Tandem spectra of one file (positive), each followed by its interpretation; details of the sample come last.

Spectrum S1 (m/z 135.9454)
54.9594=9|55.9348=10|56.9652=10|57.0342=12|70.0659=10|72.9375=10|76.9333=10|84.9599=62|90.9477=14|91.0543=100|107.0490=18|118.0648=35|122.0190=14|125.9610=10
Formula: undetermined. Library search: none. Elutes at 23 s.

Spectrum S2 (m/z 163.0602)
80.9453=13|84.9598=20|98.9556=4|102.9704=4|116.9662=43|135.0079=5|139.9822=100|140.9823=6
Ion formula probably C6H11O5+. Another ion of the same compound would help confirm this. Much of the strong signal is not assigned to this ion. Elutes at 88 s.

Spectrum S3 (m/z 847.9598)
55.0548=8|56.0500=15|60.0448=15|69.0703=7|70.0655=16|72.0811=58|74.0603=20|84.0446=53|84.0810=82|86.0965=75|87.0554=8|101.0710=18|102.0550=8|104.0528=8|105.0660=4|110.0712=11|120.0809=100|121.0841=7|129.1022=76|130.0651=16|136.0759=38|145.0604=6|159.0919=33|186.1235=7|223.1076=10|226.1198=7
Formula: undetermined. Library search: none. Elutes at 232 s.

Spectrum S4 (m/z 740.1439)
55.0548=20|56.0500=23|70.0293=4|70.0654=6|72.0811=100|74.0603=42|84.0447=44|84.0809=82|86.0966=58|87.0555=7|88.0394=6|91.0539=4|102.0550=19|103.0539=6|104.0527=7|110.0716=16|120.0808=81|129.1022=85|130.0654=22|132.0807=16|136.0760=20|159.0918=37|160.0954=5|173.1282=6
Formula: undetermined. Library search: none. Elutes at 232 s.

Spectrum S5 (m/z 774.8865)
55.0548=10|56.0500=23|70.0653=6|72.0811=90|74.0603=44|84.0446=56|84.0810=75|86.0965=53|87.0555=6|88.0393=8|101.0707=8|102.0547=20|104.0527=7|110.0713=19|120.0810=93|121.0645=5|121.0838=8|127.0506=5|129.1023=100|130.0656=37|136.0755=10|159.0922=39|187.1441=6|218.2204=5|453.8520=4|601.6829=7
Formula: undetermined. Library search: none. Elutes at 232 s.

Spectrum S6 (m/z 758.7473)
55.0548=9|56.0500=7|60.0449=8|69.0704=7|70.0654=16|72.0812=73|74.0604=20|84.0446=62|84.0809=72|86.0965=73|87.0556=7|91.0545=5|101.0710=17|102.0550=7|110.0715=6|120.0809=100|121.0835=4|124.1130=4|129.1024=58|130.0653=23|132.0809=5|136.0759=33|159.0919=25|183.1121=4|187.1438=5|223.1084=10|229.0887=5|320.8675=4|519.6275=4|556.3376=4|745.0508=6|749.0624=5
Formula: undetermined. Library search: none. Elutes at 233 s.

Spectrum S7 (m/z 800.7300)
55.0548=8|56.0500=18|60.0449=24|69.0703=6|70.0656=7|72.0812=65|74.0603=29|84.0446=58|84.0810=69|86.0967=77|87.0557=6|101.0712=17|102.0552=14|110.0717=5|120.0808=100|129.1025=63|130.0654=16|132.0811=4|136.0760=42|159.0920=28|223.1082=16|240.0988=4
Formula: undetermined. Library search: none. Elutes at 233 s.

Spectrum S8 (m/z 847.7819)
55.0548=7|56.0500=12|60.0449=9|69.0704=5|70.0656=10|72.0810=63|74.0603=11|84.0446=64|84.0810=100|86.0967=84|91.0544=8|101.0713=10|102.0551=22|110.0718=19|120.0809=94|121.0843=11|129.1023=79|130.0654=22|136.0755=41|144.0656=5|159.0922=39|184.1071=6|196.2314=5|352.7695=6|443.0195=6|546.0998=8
Formula: undetermined. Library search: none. Elutes at 234 s.

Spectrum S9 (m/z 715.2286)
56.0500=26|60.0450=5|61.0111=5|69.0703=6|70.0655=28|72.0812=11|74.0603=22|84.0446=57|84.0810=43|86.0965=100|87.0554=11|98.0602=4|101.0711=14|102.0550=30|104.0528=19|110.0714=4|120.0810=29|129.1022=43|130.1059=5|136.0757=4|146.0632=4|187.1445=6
Formula candidates: C41H35N2O10+ (88% of fragment height). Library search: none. Elutes at 242 s.

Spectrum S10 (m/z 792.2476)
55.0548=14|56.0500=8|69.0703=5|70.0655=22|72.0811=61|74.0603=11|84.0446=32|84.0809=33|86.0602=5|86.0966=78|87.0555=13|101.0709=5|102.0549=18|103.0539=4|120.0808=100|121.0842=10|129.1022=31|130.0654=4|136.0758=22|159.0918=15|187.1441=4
Formula: undetermined. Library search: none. Elutes at 248 s.

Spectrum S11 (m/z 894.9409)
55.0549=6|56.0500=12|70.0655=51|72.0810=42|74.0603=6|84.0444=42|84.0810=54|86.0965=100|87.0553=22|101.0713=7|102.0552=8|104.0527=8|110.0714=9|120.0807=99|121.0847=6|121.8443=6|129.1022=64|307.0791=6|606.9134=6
Formula: undetermined. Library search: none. Elutes at 248 s.

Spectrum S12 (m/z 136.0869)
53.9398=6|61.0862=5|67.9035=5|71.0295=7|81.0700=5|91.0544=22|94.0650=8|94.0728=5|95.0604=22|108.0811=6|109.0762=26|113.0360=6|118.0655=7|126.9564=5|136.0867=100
Ion formula C7H10N3+; adduct and structure open. Elutes at 249 s.

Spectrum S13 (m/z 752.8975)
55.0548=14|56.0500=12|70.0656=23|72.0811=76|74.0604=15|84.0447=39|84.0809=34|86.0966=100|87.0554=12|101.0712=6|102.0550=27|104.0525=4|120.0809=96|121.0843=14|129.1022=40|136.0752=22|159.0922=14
Formula: undetermined. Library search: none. Elutes at 251 s.

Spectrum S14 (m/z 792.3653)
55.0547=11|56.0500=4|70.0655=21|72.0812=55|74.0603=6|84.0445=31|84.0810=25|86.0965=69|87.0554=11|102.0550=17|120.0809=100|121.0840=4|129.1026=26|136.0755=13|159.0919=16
Formula: undetermined. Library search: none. Elutes at 253 s.

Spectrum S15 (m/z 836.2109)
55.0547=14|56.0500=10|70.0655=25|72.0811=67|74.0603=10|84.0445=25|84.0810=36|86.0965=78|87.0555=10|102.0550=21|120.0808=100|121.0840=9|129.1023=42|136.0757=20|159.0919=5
Formula: undetermined. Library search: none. Elutes at 255 s.

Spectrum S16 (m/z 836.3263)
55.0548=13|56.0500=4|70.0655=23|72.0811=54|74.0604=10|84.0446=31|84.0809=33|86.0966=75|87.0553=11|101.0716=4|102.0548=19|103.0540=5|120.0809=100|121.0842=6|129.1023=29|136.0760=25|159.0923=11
Formula: undetermined. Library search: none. Elutes at 256 s.

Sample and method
This injection: a blank or control run
